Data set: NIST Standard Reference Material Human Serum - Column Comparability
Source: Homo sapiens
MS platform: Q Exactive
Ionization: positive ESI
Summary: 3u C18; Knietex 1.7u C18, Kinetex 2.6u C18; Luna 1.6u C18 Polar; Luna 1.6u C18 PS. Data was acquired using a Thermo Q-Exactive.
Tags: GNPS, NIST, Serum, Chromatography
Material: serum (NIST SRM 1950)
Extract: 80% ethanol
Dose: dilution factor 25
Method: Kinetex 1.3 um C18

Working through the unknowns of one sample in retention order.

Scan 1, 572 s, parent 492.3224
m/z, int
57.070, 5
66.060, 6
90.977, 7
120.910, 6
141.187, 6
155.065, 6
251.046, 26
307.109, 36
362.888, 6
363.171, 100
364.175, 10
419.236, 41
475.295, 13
Tentatively bis(2,4-ditert-butylphenyl) hydrogen phosphate, CC(C)(C)c1ccc(OP(=O)(O)Oc2ccc(C(C)(C)C)cc2C(C)(C)C)c(C(C)(C)C)c1 or a related isomer (C28H43O4P, [M+NH4]+). Class: Organic phosphoric acids and derivatives.
Possible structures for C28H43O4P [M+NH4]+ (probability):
  37% bis(2,4-ditert-butylphenyl) hydrogen phosphate, CC(C)(C)c1ccc(OP(=O)(O)Oc2ccc(C(C)(C)C)cc2C(C)(C)C)c(C(C)(C)C)c1
  4% bis(2,6-ditert-butylphenyl) hydrogen phosphate, CC(C)(C)c1cccc(C(C)(C)C)c1OP(=O)(O)Oc1c(C(C)(C)C)cccc1C(C)(C)C
  3% bis(3,5-ditert-butylphenyl) hydrogen phosphate, CC(C)(C)c1cc(OP(=O)(O)Oc2cc(C(C)(C)C)cc(C(C)(C)C)c2)cc(C(C)(C)C)c1
  56% not listed
Peak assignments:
  57.070 C4H9+
  251.046 C12H12O4P+
  307.109 C16H20O4P+ (C12H27N lost)
  363.171 C20H28O4P+ (C8H19N lost)
  419.236 C24H36O4P+ (C4H11N lost)

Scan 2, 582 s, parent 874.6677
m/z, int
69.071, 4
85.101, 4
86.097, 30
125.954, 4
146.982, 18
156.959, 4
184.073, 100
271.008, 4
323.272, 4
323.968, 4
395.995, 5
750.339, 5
Best ion formula, uncertain: C52H93NO7P+. A better scan would help confirm this.
Peak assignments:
  69.071 C5H9+
  85.101 C6H13+
  86.097 C5H12N+
  184.073 C5H15NO4P+

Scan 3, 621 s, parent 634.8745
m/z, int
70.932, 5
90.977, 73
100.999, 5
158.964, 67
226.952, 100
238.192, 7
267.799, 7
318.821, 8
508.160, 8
Reads as inorganic or metal-containing ion.

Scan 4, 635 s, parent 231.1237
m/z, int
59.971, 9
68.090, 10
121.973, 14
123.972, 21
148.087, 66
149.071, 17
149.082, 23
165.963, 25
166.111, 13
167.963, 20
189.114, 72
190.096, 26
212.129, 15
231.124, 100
Best ion formula, uncertain: C12H15N4O+.
Peak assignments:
  148.087 C8H10N3+ (C4H5NO lost)
  149.071 C8H9N2O+ (C4H6N2 lost)
  149.082 C7H9N4+ (C5H6O lost)
  189.114 C10H13N4+ (C2H2O lost)
  231.124 precursor

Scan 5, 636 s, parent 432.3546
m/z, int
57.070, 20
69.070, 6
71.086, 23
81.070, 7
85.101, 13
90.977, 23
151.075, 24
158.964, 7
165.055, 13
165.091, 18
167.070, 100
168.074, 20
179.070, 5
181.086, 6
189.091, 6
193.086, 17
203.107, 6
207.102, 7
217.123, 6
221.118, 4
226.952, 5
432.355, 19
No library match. Formula: undetermined.

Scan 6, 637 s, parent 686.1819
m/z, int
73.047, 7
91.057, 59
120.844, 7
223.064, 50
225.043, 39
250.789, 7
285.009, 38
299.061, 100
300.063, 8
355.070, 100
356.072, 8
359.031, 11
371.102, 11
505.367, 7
Reads as siloxane background ion.

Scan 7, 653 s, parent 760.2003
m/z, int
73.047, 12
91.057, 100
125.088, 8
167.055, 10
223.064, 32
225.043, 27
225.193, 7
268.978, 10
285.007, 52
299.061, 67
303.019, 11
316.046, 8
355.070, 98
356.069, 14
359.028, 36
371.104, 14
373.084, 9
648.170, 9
Reads as siloxane background ion.

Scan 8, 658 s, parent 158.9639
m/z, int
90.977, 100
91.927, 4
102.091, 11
Reads as inorganic or metal-containing ion.

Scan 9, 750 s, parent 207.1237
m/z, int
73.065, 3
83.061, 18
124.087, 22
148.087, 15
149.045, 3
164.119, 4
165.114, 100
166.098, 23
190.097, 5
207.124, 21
Ion C10H15N4O+, likely [M+H]+ of C10H14N4O; structure open.
Peak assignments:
  83.061 C4H7N2+ (C6H8N2O lost)
  124.087 C6H10N3+ (C4H5NO lost)
  148.087 C8H10N3+ (C2H5NO lost)
  165.114 C8H13N4+ (C2H2O lost)
  166.098 C8H12N3O+ (C2H3N lost)
  190.097 C10H12N3O+ (NH3 lost)
  207.124 precursor

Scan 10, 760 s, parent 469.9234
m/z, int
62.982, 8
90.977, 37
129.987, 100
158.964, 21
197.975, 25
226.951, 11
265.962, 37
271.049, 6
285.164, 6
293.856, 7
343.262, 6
Reads as inorganic or metal-containing ion.

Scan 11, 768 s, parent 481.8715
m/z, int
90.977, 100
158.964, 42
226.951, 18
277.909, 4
Reads as inorganic or metal-containing ion.

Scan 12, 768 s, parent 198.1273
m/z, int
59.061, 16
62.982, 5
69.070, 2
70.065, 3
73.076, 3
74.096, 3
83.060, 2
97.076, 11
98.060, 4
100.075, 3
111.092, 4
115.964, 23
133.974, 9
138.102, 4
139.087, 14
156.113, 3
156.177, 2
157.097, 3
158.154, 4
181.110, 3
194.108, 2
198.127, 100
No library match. Formula: undetermined.

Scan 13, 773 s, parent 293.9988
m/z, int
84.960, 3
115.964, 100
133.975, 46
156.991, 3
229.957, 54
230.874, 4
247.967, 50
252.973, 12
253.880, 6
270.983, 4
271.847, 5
Reads as inorganic or metal-containing ion.

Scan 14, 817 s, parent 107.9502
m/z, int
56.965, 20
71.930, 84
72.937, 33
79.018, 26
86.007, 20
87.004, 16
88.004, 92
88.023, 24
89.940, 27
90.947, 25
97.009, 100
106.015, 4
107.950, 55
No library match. Formula: undetermined. Precursor loses H2O to 89.940, 2 H2O to 71.930.
